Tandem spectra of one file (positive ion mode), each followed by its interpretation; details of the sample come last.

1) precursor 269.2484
Major [above 40% of base peak]: 109.1012 [C8H13+] 123.1175 [C9H15+]. Moderate [10-40%]: 121.1006 [C9H13+] 149.1351 95.0860 [C7H11+] 135.1173 [C10H15+] 107.0863 [C8H11+] 151.1481 [C11H19+] 83.0863 [C6H11+] 123.0808 81.0712 137.1320 [C10H17+] 111.1165 [C8H15+] 69.0691 [C5H9+].
Result: Likely formula C17H32O2 ([M+H]+, ion C17H33O2+). Estimated probability 0.78. Observed at 5.3 min.

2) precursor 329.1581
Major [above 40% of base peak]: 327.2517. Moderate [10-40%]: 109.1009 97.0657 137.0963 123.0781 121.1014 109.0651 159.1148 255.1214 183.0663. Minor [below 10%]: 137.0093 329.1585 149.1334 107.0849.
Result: Fragments with one fitting formula: 149.1334 C11H17+, 121.1014 C9H13+, 109.1009 C8H13+, 97.0657 C6H9O+. Formula: undetermined. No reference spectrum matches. Observed at 5.4 min.

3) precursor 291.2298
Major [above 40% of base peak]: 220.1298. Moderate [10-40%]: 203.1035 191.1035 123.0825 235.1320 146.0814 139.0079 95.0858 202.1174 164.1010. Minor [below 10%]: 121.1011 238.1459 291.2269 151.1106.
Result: Fragments with one fitting formula: 146.0814 C6H12NO3+, 121.1011 C9H13+, 95.0858 C7H11+. Formula: undetermined. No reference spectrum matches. Observed at 5.4 min.

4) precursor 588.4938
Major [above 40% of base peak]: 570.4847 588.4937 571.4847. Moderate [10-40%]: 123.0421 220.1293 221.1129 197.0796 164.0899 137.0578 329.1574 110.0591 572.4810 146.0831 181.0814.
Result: Neutral losses: H2O to 570.4847. Formula: undetermined. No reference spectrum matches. Observed at 5.5 min.

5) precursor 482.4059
Major [above 40% of base peak]: 133.0859 283.1760 [C12H27O7+] 89.0613. Moderate [10-40%]: 177.1128 123.0811 134.0894 195.1241 123.0423 137.0566 237.1102 109.1007 [C8H13+] 209.0778 181.0842 239.1506.
Result: Best ion formula, uncertain: C25H56NO7+. This spectrum alone may not be enough to confirm it. Estimated probability 0.68. Observed at 5.8 min.
Candidates for C25H52O7 [M+NH4]+, with the chance of each: CCCCCCCCCCCCCOCCOCCOCCOCCOCCOCCO: 0.16 | CCCCCCCCCCCC(C)OCCOCCOCCOCCOCCOCCO (in silico): 0.03 | other: 0.81

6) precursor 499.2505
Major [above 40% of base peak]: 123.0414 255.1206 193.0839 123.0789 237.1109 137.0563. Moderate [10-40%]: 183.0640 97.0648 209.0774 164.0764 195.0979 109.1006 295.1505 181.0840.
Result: Fragments with one fitting formula: 109.1006 C8H13+. Formula: undetermined. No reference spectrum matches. Observed at 6.0 min.

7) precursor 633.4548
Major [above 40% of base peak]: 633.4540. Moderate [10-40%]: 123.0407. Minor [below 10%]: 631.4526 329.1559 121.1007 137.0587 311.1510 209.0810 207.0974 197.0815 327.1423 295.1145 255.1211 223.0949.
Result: Fragments with one fitting formula: 121.1007 C9H13+. Formula: undetermined. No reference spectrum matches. Observed at 6.0 min.

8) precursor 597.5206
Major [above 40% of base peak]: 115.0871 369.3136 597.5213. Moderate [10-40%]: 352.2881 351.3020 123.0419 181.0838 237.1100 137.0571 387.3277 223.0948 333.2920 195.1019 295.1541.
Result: Fragments with one fitting formula: 115.0871 C5H11N2O+. Formula: undetermined. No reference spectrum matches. Observed at 6.2 min.

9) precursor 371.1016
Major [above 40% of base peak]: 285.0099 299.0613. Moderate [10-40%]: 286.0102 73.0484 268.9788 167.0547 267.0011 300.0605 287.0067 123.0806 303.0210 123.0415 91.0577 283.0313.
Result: Reads as siloxane background ion. Estimated probability 0.95. Observed at 6.2 min.

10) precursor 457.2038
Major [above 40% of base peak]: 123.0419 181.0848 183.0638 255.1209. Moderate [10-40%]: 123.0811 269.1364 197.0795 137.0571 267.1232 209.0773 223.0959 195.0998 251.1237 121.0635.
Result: Formula candidates: C20H34NaO10+ (92% of fragment height). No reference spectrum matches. Observed at 6.4 min.

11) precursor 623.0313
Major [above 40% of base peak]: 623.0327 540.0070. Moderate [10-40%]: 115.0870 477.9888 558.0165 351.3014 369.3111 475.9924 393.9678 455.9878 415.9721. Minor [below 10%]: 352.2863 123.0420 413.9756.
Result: Fragments with one fitting formula: 115.0870 C5H11N2O+. Formula: undetermined. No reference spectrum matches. Observed at 6.5 min.

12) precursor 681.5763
Major [above 40% of base peak]: 115.0872 [C5H11N2O+] 681.5762 [C40H77N2O6+ (precursor)] 351.3029 [C26H39+] 369.3106 [C21H41N2O3+]. Moderate [10-40%]: 123.0421 181.0839 352.2893 197.0807 116.0712 [C5H10NO2+] 137.0584 333.2890 [C21H37N2O+] 353.2862 116.0903 133.0981 [C5H13N2O2+].
Result: Best ion formula, uncertain: C40H77N2O6+. Estimated probability 0.65. Observed at 6.5 min.
Candidates for C40H76N2O6 [M+H]+, with the chance of each: CCCCCCCCCCCCCC(CC(=O)NC(CCCN)C(=O)O)OC(=O)C(O)CCCCCCCCC1CC1CCCCCC: 0.38 | CCCCCCCCCCCCCC(CC(=O)NC(CCCN)C(=O)O)OC(=O)CC(O)CCCCCCCC1CC1CCCCCC: 0.18 | other: 0.44

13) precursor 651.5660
Major [above 40% of base peak]: 115.0874 [C5H11N2O+] 651.5668 [C39H75N2O5+ (precursor)] 377.3183 [C23H41N2O2+] 395.3259 [C23H43N2O3+]. Moderate [10-40%]: 378.3067 123.0413 116.0713 [C5H10NO2+] 351.3012 369.3099 [C21H41N2O3+] 359.3095 159.0770 [C6H11N2O3+] 396.3276 181.0840 371.3264 [C21H43N2O3+].
Result: Best ion formula, uncertain: C39H75N2O5+. Estimated probability 0.67. Observed at 6.5 min.
Candidates for C39H74N2O5 [M+H]+, with the chance of each: CCCCCCCCC=CCCCCCC(CC(=O)NC(CCCN)C(=O)O)OC(=O)CCCCCCCCCCCCCCC (in silico): 0.15 | other: 0.85

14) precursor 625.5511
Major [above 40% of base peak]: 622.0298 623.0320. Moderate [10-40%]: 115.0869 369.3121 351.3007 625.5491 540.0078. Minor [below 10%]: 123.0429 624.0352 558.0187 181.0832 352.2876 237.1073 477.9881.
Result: Composition C37H73N2O5+; not identified further. Much of the strong signal is not assigned to this ion. Observed at 6.6 min.

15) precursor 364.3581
Major [above 40% of base peak]: 284.2955 [C18H38NO+ (C6H8 lost)] 364.3590 [C24H46NO+ (precursor)]. Moderate [10-40%]: 83.0868 285.3002 128.1075 [C7H14NO+] 114.0919 [C6H12NO+] 111.0810 [C7H11O+] 362.2833 111.1195. Minor [below 10%]: 139.1116 [C9H15O+] 95.0881 109.1010 [C8H13+] 193.0827 81.0695 [C6H9+].
Result: Best ion formula, uncertain: C24H46NO+. Estimated probability 0.59. Observed at 6.8 min.

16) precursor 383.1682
Major [above 40% of base peak]: 255.1209 123.0418 183.0631 [C7H12NaO4+] 209.0797 137.0577 121.0616 [C6H10NaO+]. Moderate [10-40%]: 181.0851 223.0952 179.0670 193.0842 251.1240 [C12H20NaO4+] 381.1880 253.1054 163.0736.
Result: Likely formula C17H28O8 ([M+Na]+, ion C17H28NaO8+). Estimated probability 0.86. Observed at 7.4 min.

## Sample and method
Acquired on: impact HD
Preparation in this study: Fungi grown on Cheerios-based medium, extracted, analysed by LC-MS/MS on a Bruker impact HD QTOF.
This injection: method: LC-MS/MS, Bruker impact HD; run type: pooled QC
Project: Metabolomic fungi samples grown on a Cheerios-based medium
